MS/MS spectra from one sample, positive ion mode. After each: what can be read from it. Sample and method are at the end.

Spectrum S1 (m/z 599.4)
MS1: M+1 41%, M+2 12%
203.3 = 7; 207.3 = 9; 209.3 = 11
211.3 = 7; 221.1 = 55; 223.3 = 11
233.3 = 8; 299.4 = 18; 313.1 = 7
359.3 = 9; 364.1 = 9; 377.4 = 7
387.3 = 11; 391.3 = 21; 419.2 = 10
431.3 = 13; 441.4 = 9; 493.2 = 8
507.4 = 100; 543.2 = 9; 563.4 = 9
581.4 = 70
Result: Best ion formula, uncertain: C40H55O4+. This spectrum alone may not be enough to confirm it. RT = 53.4 min Collision energy 35.

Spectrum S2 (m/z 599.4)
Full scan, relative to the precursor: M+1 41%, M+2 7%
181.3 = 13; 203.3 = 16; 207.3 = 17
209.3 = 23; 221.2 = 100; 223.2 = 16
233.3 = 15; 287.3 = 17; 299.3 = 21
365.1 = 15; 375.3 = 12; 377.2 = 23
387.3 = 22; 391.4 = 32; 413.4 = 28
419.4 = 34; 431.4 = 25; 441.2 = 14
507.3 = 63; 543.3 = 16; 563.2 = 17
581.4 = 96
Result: Best ion formula, uncertain: C40H55O4+. This spectrum alone may not be enough to confirm it. RT = 53.1 min Collision energy 35.

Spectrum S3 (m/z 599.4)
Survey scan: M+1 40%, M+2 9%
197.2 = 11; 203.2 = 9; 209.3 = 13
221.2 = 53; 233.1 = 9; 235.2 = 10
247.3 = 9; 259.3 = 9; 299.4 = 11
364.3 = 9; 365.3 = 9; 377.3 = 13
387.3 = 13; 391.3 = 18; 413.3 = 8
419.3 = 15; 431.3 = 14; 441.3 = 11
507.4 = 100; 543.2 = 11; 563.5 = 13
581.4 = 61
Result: Best ion formula, uncertain: C40H55O4+. This spectrum alone may not be enough to confirm it. RT = 53.4 min Collision energy 35.

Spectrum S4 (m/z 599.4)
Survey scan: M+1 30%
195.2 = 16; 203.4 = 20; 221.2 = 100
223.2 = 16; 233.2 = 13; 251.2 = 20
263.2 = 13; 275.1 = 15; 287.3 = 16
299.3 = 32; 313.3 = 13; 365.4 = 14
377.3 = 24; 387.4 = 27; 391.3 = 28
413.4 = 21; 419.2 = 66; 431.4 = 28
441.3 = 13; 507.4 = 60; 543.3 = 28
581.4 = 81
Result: Best ion formula, uncertain: C40H55O4+. This spectrum alone may not be enough to confirm it. RT = 53.0 min Collision energy 35.

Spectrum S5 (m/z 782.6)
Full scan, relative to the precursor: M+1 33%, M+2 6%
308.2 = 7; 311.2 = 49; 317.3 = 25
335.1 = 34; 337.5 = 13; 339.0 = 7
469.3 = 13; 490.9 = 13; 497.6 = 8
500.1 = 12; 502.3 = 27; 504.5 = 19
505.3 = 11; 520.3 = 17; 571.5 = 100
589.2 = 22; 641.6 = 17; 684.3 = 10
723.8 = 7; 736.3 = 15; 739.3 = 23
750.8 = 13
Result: A weak lead: PC 36:4, C44H80NO8P, [M+H]+. This spectrum alone may not be enough to confirm it. Confidence 0.51. RT = 49.0 min Collision energy 35.

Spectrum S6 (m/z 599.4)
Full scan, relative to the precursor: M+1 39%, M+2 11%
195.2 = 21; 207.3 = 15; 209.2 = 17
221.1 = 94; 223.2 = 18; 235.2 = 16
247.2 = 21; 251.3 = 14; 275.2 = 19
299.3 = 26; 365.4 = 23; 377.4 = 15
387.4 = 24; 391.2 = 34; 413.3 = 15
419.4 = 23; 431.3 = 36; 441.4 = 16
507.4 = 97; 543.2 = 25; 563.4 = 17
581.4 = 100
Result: Best ion formula, uncertain: C40H55O4+. This spectrum alone may not be enough to confirm it. RT = 53.2 min Collision energy 35.

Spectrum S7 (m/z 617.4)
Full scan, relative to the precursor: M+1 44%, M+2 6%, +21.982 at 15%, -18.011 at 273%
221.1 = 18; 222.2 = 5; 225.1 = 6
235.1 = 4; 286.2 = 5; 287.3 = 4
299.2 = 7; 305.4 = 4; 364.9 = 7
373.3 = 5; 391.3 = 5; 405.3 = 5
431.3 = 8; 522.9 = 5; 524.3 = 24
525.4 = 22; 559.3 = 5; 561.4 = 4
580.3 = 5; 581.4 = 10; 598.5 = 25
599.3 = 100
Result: Best ion formula, uncertain: C40H57O5+. This spectrum alone may not be enough to confirm it. RT = 53.1 min Collision energy 35.

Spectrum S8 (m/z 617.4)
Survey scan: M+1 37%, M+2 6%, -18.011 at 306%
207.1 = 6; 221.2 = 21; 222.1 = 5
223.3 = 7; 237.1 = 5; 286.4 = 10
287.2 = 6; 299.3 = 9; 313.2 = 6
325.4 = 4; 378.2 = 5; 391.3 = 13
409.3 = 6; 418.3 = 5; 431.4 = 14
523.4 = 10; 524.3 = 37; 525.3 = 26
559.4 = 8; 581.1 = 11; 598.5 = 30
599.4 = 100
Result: Best ion formula, uncertain: C40H57O5+. This spectrum alone may not be enough to confirm it. RT = 53.2 min Collision energy 35.

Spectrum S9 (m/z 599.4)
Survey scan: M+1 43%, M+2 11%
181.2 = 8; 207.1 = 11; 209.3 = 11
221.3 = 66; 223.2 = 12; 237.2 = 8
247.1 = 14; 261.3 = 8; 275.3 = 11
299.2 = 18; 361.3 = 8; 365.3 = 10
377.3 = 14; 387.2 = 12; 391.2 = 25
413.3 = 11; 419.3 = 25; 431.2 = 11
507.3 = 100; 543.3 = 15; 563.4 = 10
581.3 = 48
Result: Best ion formula, uncertain: C40H55O4+. This spectrum alone may not be enough to confirm it. RT = 53.3 min Collision energy 35.

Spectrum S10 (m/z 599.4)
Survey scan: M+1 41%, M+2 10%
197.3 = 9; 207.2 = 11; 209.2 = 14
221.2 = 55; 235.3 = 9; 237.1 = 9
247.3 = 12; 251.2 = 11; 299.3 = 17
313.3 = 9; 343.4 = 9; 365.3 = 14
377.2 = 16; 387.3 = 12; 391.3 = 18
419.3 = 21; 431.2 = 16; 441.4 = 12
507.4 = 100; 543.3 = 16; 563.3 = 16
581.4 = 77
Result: Best ion formula, uncertain: C40H55O4+. This spectrum alone may not be enough to confirm it. RT = 53.3 min Collision energy 35.

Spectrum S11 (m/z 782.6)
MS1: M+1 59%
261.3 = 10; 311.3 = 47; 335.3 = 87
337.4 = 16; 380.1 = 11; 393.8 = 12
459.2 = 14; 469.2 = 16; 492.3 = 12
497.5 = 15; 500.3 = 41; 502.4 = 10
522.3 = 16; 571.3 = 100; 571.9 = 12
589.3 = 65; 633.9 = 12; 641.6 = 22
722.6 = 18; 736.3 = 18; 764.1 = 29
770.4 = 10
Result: Best ion formula, uncertain: C44H81NO8P+. This spectrum alone may not be enough to confirm it. RT = 49.1 min Collision energy 35.

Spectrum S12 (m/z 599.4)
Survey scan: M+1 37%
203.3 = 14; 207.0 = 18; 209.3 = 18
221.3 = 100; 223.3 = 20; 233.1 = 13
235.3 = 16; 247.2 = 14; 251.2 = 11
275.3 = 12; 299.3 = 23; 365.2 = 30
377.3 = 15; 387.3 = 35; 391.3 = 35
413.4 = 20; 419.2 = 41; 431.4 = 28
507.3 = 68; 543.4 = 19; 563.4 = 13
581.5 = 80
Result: Best ion formula, uncertain: C40H55O4+. This spectrum alone may not be enough to confirm it. RT = 53.1 min Collision energy 35.

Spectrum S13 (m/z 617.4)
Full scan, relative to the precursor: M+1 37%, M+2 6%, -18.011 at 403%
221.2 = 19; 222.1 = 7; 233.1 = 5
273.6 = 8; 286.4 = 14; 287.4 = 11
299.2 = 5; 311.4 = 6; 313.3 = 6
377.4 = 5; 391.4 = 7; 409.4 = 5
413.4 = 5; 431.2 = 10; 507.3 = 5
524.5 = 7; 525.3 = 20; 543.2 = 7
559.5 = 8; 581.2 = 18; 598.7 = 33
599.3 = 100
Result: Best ion formula, uncertain: C40H57O5+. This spectrum alone may not be enough to confirm it. RT = 53.4 min Collision energy 35.

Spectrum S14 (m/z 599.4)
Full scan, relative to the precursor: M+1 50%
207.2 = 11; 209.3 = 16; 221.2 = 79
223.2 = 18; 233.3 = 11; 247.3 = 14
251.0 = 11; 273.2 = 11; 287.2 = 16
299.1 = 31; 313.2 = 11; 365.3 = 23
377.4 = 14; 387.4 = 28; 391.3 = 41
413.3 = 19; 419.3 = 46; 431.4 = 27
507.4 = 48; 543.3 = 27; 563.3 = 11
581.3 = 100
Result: Best ion formula, uncertain: C40H55O4+. This spectrum alone may not be enough to confirm it. RT = 53.0 min Collision energy 35.

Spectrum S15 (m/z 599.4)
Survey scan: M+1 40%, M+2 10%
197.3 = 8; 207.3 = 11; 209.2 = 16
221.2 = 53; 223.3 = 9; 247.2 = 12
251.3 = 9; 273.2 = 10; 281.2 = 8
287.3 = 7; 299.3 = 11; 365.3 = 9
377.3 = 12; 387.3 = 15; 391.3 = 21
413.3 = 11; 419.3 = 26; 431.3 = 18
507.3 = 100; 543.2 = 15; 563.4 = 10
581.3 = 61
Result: Best ion formula, uncertain: C40H55O4+. This spectrum alone may not be enough to confirm it. RT = 53.3 min Collision energy 35.

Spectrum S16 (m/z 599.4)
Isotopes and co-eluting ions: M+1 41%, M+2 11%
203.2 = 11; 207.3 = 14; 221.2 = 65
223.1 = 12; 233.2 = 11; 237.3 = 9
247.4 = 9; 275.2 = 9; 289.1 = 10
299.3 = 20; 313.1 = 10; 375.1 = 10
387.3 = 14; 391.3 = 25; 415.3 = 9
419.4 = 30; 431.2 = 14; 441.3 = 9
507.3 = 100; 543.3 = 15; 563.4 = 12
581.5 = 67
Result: Best ion formula, uncertain: C40H55O4+. This spectrum alone may not be enough to confirm it. RT = 53.3 min Collision energy 35.

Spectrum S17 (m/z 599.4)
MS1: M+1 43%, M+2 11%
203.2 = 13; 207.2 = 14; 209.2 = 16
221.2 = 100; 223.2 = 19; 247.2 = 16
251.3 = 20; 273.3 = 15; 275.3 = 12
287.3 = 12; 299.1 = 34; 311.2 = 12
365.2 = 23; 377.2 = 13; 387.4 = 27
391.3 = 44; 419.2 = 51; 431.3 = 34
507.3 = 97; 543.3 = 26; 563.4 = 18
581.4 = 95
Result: Best ion formula, uncertain: C40H55O4+. This spectrum alone may not be enough to confirm it. RT = 53.1 min Collision energy 35.

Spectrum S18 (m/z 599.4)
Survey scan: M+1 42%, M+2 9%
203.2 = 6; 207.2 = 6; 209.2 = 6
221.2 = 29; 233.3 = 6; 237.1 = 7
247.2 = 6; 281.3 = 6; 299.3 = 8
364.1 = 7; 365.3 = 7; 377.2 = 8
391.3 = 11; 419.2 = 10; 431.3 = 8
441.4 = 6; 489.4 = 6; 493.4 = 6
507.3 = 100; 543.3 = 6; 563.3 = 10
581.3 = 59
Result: Best ion formula, uncertain: C40H55O4+. This spectrum alone may not be enough to confirm it. RT = 53.5 min Collision energy 35.

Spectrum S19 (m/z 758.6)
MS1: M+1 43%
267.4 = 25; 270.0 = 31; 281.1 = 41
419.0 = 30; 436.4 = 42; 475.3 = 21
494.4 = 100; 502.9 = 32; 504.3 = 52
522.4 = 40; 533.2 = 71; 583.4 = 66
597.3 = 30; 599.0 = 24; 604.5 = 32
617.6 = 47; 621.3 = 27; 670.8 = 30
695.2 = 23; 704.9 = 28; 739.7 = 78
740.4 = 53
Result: Best ion formula, uncertain: C42H81NO8P+. This spectrum alone may not be enough to confirm it. RT = 50.1 min Collision energy 35.

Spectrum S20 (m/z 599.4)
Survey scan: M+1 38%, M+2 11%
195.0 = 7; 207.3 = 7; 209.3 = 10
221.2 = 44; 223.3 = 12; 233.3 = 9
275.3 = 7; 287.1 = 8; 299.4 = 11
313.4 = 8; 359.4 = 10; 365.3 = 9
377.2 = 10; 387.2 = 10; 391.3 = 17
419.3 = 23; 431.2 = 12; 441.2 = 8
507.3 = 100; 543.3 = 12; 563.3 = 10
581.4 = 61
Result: Best ion formula, uncertain: C40H55O4+. This spectrum alone may not be enough to confirm it. RT = 53.4 min Collision energy 35.

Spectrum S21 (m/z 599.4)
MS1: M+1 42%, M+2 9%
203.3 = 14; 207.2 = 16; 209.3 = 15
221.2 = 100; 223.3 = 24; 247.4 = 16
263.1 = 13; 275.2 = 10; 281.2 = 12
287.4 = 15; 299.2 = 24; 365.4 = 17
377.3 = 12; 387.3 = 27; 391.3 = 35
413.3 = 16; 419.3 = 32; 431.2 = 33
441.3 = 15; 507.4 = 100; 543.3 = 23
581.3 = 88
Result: Best ion formula, uncertain: C40H55O4+. This spectrum alone may not be enough to confirm it. RT = 53.2 min Collision energy 35.

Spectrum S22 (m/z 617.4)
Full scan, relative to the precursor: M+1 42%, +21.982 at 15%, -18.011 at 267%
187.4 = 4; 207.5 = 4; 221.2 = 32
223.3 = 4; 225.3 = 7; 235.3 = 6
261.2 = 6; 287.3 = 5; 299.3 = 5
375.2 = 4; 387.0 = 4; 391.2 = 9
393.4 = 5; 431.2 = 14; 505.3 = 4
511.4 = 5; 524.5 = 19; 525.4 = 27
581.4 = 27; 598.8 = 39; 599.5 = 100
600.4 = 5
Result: Best ion formula, uncertain: C40H57O5+. This spectrum alone may not be enough to confirm it. RT = 53.1 min Collision energy 35.

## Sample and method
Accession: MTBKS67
